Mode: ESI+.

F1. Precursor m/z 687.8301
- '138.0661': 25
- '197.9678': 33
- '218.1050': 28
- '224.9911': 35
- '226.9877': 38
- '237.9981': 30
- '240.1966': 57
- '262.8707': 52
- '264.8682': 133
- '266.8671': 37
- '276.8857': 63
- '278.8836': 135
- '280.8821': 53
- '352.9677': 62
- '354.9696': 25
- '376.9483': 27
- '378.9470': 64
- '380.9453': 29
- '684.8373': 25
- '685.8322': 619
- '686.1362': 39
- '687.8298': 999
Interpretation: Reads as inorganic or metal-containing ion. Estimated probability 0.80. tR 6.9 min.

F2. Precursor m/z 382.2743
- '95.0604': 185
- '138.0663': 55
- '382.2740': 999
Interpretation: Tentative composition C25H36NO2+. This scan alone may not settle the call. tR 6.9 min.

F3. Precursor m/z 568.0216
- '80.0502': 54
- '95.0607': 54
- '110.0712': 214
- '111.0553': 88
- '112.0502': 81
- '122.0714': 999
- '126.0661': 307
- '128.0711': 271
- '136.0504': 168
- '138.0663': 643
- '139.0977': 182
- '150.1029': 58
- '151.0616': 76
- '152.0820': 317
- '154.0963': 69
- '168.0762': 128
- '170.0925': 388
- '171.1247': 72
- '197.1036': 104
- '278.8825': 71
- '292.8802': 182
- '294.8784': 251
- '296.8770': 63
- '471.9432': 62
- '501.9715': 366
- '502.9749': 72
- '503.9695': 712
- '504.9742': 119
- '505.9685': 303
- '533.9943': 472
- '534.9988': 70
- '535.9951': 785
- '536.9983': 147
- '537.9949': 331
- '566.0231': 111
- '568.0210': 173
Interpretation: Losses from the precursor: CH4O to 535.9951. Low-mass fragments fit 170.0925 C7H12N3O2+, 152.0820 C7H10N3O+, 150.1029 C8H12N3+, 139.0977 C6H11N4+, 138.0663 C6H8N3O+, 128.0711 C6H10NO2+, 126.0661 C5H8N3O+, 122.0714 C6H8N3+, 112.0502 C4H6N3O+, 111.0553 C5H7N2O+, 110.0712 C5H8N3+, 95.0607 C5H7N2+, 80.0502 C5H6N+. Commonly read as 110.0712 (histidine immonium), though other structures fit. tR 7.0 min.

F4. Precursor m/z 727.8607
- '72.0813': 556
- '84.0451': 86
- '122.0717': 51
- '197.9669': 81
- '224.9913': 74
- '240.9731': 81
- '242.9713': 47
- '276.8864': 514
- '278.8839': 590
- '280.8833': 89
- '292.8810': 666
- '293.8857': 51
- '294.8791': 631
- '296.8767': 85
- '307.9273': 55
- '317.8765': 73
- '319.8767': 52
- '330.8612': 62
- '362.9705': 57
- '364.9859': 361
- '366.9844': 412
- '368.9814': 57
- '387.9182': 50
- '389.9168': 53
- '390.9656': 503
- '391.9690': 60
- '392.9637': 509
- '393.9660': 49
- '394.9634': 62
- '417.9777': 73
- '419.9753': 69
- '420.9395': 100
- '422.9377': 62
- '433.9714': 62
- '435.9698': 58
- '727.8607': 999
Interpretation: Low-mass fragments fit 122.0717 C6H8N3+, 84.0451 C4H6NO+, 72.0813 C4H10N+. tR 7.0 min.

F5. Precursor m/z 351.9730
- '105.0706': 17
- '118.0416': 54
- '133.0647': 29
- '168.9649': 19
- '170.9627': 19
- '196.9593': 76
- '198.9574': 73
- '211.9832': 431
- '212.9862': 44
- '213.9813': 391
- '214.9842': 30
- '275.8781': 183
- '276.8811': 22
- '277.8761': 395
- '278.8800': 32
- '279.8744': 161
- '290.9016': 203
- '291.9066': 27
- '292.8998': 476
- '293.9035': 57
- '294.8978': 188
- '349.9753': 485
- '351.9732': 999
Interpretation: Reads as inorganic or metal-containing ion. Estimated probability 0.80. tR 7.1 min.

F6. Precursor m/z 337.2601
- '110.0714': 62 <C5H8N3+>
- '122.0715': 999 <C6H8N3+>
- '123.0733': 56
- '139.0984': 204 <C6H11N4+>
- '167.1431': 48 <C11H19O+>
- '197.9665': 45
- '278.8831': 42
- '305.2337': 879 <C17H29N4O+ loss of CH4O>
- '306.2367': 155
- '335.3076': 52
- '337.2599': 135 <C18H33N4O2+ (precursor)>
Interpretation: Tentative composition C18H33N4O2+. Estimated probability 0.59. tR 7.1 min.

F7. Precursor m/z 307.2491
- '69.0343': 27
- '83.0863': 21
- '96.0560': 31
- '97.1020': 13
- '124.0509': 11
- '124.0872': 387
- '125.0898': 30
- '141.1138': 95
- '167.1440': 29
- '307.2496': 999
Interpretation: Candidate ion formulas, none certain: C17H31N4O+ (91% of fragment height). Top candidate: [M+H]+ of C17H30N4O. If C17H31N4O+: peaks explained: 167.1440 C11H19O+, 141.1138 C6H13N4+, 124.0872 C6H10N3+, 96.0560 C4H6N3+, 83.0863 C6H11+, 69.0343 C4H5O+. tR 7.1 min.

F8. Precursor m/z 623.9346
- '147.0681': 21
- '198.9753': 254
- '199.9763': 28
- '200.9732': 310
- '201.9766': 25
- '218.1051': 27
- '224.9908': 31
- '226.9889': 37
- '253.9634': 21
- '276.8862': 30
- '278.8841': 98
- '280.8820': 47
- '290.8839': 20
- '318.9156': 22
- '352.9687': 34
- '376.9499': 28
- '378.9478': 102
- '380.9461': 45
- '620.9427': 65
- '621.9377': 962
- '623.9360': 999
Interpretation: Reads as inorganic or metal-containing ion. Estimated probability 0.80. tR 7.1 min.

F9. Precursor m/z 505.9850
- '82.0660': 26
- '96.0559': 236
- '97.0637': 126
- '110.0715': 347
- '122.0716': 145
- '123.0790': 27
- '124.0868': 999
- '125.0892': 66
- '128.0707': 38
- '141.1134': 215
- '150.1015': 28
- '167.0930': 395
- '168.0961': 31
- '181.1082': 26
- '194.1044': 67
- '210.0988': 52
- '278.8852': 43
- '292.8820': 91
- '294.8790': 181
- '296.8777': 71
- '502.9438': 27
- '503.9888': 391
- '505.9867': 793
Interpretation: Low-mass fragments fit 141.1134 C6H13N4+, 124.0868 C6H10N3+, 122.0716 C6H8N3+, 110.0715 C5H8N3+, 96.0559 C4H6N3+. Commonly read as 110.0715 (histidine immonium), though other structures fit. tR 7.2 min.

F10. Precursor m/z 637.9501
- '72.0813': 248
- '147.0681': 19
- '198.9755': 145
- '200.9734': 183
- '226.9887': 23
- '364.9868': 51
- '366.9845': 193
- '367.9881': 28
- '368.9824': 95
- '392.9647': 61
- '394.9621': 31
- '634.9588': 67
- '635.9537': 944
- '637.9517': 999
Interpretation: Reads as inorganic or metal-containing ion. Estimated probability 0.80. tR 7.2 min.

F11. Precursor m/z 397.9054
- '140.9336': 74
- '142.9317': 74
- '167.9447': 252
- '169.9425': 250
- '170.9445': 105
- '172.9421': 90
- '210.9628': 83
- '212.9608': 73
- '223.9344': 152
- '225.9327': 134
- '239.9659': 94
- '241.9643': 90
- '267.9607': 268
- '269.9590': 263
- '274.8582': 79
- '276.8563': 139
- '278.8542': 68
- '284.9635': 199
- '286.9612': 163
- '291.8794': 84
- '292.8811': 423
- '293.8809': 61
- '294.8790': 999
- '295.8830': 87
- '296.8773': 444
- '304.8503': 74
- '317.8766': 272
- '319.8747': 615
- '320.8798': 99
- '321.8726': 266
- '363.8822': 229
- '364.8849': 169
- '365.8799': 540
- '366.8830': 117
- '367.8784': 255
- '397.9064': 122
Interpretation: Reads as inorganic or metal-containing ion. Estimated probability 0.80. tR 7.2 min.

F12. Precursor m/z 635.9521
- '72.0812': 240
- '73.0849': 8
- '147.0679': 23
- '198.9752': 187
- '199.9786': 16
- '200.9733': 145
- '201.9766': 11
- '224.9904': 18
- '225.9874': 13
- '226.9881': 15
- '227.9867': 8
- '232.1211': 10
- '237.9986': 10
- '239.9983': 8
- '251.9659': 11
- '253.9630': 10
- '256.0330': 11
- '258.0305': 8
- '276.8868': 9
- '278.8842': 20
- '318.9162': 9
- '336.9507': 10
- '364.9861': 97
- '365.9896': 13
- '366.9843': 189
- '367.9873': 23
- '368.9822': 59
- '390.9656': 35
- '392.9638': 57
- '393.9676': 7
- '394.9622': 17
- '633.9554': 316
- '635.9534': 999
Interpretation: Reads as inorganic or metal-containing ion. Estimated probability 0.80. tR 7.2 min.

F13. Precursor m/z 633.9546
- '72.0812': 502 <C4H10N+>
- '73.0853': 19
- '122.0716': 22 <C6H8N3+>
- '147.0680': 50
- '198.9750': 463 <C8H8BrO+>
- '199.9786': 40
- '200.9730': 230
- '201.9769': 12
- '210.9633': 16
- '224.9893': 52 <C8H8BrN3+•>
- '225.9873': 37 <C9H9BrNO+>
- '226.9878': 29
- '227.9861': 14
- '232.1205': 28
- '237.9982': 20 <C9H9BrN3+>
- '239.9978': 18
- '251.9653': 33 <C10H7BrNO2+>
- '253.9637': 17
- '256.0330': 32 <C11H15BrNO+>
- '258.0319': 13
- '276.8859': 24
- '278.8842': 36
- '311.0389': 13
- '318.9157': 17
- '334.9514': 15
- '336.9502': 19
- '364.9859': 296 <C12H19Br2N2O+>
- '365.9896': 33
- '366.9837': 389
- '367.9875': 35
- '368.9821': 51 <C11H19Br2N2O2+>
- '390.9653': 86 <C13H17Br2N2O2+>
- '391.9680': 13
- '392.9635': 113
- '393.9669': 14
- '633.9547': 999 <C22H27Br3N3O4+ (precursor)>
Interpretation: [M+H]+ of C22H26Br3N3O4; best candidate, uncertain: CNCCCOc1c(Br)cc(CCNC(=O)C(Cc2ccc(OC)c(Br)c2)=NO)cc1Br. Likely class: Phenol ethers. Estimated probability 0.52. tR 7.2 min.
Ranked candidates for C22H26Br3N3O4 [M+H]+: CNCCCOc1c(Br)cc(CCNC(=O)C(Cc2ccc(OC)c(Br)c2)=NO)cc1Br (0.52); not listed (0.48)

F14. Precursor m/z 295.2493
- '98.0715': 64 <C4H8N3+>
- '110.0715': 999 <C5H8N3+>
- '111.0744': 50
- '127.0980': 21
- '293.2342': 27
- '295.2494': 818 <C16H31N4O+ (precursor)>
Interpretation: Likely formula C16H30N4O ([M+H]+, ion C16H31N4O+). Estimated probability 0.84. tR 7.2 min.

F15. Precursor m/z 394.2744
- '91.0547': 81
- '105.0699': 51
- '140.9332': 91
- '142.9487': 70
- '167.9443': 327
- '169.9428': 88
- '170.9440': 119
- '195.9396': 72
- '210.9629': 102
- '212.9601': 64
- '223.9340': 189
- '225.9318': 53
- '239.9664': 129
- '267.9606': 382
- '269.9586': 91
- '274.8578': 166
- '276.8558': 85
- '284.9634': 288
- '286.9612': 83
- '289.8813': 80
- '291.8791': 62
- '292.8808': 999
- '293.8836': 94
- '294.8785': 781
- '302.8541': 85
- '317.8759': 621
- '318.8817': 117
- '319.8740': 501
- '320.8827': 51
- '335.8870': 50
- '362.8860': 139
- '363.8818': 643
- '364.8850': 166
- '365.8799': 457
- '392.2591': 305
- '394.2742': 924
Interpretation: Tentative composition C26H36NO2+. This scan alone may not settle the call. Much of the strong signal is not assigned to this ion. tR 7.2 min.

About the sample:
Sample origin: Verongula (sponge)
Material: frozen sponge tissue
Method: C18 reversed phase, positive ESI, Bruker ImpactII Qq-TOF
Setting: Florida Keys
Extract: dichloromethane-methanol (1:1)
Study: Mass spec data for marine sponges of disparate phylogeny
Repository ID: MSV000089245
